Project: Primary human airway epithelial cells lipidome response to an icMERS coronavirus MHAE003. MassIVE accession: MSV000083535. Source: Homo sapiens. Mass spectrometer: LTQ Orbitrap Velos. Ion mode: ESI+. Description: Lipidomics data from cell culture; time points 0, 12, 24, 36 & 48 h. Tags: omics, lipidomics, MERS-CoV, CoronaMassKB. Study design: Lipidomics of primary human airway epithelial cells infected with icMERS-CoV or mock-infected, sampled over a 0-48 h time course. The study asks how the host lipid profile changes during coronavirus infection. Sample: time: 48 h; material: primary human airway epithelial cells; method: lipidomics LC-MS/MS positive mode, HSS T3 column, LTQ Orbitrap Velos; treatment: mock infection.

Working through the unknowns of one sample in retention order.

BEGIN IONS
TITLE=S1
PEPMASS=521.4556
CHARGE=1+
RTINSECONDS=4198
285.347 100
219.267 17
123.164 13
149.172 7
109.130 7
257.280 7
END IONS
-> Ion formula C33H61O4+; adduct and structure open. This scan alone may not settle the call.

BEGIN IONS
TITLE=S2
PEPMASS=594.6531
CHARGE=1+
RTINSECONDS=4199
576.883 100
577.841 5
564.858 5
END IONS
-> Ion formula probably C40H84NO+.

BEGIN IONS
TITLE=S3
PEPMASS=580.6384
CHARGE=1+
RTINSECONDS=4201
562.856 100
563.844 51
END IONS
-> Ion formula probably C39H82NO+.

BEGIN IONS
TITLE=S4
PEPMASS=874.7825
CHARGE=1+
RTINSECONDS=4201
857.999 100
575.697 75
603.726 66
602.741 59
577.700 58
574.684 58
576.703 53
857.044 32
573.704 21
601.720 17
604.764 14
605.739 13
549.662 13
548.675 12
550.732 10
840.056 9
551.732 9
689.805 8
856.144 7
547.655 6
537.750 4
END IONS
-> Ion formula probably C55H104NO6+. This scan alone may not settle the call.

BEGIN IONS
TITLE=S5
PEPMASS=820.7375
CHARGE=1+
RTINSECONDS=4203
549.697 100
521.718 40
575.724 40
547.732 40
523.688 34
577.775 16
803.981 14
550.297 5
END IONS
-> Ion formula probably C51H98NO6+.

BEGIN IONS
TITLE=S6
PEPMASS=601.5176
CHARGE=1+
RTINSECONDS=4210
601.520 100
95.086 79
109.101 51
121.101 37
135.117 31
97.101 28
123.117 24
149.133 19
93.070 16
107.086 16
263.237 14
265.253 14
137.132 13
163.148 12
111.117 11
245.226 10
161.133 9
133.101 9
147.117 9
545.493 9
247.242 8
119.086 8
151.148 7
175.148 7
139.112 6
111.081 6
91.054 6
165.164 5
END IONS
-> C39H69O4+; most likely C39H70O5 as [M+H-H2O]+. No structure assigned. Estimated probability 0.85.
Peak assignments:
- 601.520 precursor
- 545.493 C36H65O3+ (loss of C3H4O)
- 265.253 C18H33O+
- 263.237 C18H31O+
- 247.242 C18H31+
- 245.226 C18H29+
- 175.148 C13H19+
- 165.164 C12H21+
- 163.148 C12H19+
- 161.133 C12H17+
- 151.148 C11H19+
- 149.133 C11H17+
- 147.117 C11H15+
- 139.112 C9H15O+
- 137.132 C10H17+
- 135.117 C10H15+
- 133.101 C10H13+
- 123.117 C9H15+
- 121.101 C9H13+
- 119.086 C9H11+
- 111.117 C8H15+
- 111.081 C7H11O+
- 109.101 C8H13+
- 107.086 C8H11+
- 97.101 C7H13+
- 95.086 C7H11+
- 93.070 C7H9+
- 91.054 C7H7+

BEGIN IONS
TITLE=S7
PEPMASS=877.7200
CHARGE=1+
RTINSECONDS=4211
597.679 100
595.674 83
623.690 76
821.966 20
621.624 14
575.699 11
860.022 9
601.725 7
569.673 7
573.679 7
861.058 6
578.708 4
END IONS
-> Ion formula C55H98NaO6+; adduct and structure open. This scan alone may not settle the call.

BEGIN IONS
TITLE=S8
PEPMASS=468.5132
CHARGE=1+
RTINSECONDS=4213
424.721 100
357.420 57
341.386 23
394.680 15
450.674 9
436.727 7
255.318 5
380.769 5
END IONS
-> Ion formula C31H66NO+; adduct and structure open. This scan alone may not settle the call.

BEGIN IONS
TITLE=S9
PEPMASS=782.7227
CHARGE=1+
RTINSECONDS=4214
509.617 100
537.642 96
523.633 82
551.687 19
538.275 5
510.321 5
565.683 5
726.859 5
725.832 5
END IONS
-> Ion formula probably C48H96NO6+. Much of the strong signal is not assigned to this ion.

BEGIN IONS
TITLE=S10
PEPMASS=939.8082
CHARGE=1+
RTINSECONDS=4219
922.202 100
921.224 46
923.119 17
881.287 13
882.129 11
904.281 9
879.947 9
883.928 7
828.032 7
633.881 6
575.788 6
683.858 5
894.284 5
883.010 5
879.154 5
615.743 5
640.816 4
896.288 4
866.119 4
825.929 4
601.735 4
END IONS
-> Ion formula probably C59H107N2O6+. This ion alone may not settle the call.

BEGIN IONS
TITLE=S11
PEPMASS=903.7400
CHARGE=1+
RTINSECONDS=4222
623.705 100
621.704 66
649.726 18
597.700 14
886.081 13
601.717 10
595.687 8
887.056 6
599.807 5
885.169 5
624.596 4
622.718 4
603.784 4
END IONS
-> Ion formula C57H100NaO6+; adduct and structure open. This scan alone may not settle the call.

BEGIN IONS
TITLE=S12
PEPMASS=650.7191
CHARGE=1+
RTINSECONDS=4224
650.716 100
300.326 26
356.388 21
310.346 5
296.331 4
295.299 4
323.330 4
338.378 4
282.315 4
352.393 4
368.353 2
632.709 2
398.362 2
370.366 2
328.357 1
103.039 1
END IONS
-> Formula candidates: C44H92NO+ (score 0.58, explains 85%). Top candidate: [M+H]+ of C44H91NO. Assuming C44H92NO+: main product ions: 632.709 C44H90N+, 356.388 C23H50NO+, 352.393 C24H50N+, 338.378 C23H48N+, 328.357 C21H46NO+, 323.330 C22H43O+, 310.346 C21H44N+, 300.326 C19H42NO+, 296.331 C20H42N+, 295.299 C20H39O+, 282.315 C19H40N+.

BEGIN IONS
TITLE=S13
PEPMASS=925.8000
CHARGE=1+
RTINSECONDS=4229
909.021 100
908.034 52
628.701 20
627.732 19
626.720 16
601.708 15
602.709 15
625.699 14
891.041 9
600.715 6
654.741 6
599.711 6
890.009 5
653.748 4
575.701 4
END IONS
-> Ion formula probably C59H106NO6+. What was isolated is the M+1 isotope of that ion.

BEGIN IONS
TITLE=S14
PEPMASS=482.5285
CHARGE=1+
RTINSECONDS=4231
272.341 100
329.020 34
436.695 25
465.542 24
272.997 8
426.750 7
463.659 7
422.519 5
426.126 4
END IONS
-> Ion formula C32H68NO+; adduct and structure open. This scan alone may not settle the call. Much of the strong signal is not assigned to this ion.

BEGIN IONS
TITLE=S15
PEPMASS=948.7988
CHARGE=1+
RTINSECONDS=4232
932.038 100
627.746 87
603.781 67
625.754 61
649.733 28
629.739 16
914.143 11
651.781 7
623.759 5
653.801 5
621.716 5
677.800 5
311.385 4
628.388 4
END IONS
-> Ion formula probably C61H106NO6+.

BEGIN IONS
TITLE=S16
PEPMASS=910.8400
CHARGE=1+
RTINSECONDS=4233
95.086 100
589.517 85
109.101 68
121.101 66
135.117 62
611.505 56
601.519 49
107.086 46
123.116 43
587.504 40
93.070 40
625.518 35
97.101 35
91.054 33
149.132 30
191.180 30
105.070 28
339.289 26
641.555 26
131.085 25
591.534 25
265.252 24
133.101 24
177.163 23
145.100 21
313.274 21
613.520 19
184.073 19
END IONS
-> Fragments with one fitting formula: 149.132 C11H17+, 145.100 C11H13+, 135.117 C10H15+, 133.101 C10H13+, 131.085 C10H11+, 123.116 C9H15+, 121.101 C9H13+, 109.101 C8H13+, 107.086 C8H11+, 105.070 C8H9+, 97.101 C7H13+, 95.086 C7H11+, 93.070 C7H9+, 91.054 C7H7+. Possible markers: 91.054 (benzyl or tropylium).

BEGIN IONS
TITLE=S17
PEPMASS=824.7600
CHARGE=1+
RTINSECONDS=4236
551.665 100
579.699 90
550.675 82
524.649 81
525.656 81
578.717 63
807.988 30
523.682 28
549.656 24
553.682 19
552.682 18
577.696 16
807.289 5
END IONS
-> Ion formula probably C51H100NO6+. What was isolated is the M+2 isotope of that ion.

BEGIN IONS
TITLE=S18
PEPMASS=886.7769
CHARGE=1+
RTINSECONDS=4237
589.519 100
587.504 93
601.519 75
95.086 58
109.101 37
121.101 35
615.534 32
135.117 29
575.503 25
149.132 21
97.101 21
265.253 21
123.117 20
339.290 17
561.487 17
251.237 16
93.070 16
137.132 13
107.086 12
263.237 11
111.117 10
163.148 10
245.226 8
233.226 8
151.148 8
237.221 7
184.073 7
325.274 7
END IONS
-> Fragments with one fitting formula: 163.148 C12H19+, 151.148 C11H19+, 149.132 C11H17+, 137.132 C10H17+, 135.117 C10H15+, 123.117 C9H15+, 121.101 C9H13+, 111.117 C8H15+, 109.101 C8H13+, 107.086 C8H11+, 97.101 C7H13+, 95.086 C7H11+, 93.070 C7H9+.

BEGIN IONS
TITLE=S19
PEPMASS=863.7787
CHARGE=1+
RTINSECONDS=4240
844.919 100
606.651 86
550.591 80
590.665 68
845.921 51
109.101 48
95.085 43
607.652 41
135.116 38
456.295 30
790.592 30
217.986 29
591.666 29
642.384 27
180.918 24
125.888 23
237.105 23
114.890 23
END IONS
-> Fragments with one fitting formula: 135.116 C10H15+, 109.101 C8H13+, 95.085 C7H11+.
